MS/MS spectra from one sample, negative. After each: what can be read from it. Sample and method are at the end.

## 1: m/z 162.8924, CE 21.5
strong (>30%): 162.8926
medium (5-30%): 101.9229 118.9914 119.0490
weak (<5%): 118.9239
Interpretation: Reads as inorganic or metal-containing ion. This scan alone may not settle the call. Confidence 0.78. The spectrum may be mixed. Retention time: 996 s.

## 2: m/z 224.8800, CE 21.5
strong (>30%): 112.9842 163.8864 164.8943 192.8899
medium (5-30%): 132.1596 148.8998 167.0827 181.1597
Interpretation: Reads as inorganic or metal-containing ion. Confidence 0.80. Retention time: 996 s.

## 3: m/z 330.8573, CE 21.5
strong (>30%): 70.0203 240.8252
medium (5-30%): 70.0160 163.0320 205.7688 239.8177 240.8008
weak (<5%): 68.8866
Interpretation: Reads as inorganic or metal-containing ion. Confidence 0.80. Retention time: 995 s.

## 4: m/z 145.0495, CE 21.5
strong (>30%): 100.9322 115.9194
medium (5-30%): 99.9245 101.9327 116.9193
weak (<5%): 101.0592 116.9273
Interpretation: Reads as inorganic or metal-containing ion. Confidence 0.80. The spectrum may be mixed. Retention time: 996 s.

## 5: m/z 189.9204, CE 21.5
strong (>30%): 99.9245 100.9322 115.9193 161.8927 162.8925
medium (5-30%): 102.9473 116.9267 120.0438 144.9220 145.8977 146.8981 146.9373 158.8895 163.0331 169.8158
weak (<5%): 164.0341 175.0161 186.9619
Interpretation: Reads as inorganic or metal-containing ion. Confidence 0.80. Retention time: 994 s.

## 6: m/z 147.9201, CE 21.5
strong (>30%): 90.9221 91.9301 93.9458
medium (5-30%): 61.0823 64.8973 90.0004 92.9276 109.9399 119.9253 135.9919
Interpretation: Reads as inorganic or metal-containing ion. Confidence 0.80. Retention time: 996 s.

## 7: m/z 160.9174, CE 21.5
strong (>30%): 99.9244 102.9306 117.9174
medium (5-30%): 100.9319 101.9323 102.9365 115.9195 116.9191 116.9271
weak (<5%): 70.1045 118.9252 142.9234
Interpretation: Reads as inorganic or metal-containing ion. Confidence 0.80. The spectrum may be mixed. Retention time: 994 s.

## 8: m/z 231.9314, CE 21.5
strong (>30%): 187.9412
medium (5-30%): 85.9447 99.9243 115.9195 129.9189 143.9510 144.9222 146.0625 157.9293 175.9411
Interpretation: Reads as inorganic or metal-containing ion. Confidence 0.80. Retention time: 994 s.

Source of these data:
Organism: Solanum lycopersicum
Mass spectrometer: Thermo Q Exactive Plus Orbitrap
Sample metadata: extract: isopropanol/chloroform/methanol lipid extraction; treatment: hypoxia (48 h waterlogging); material: roots; method: C30 reversed phase, negative mode; strain: Moneymaker; chromatography: Reversed phase; Thermo Accucore C30 (150 x 2.1mm,2.6um)
Data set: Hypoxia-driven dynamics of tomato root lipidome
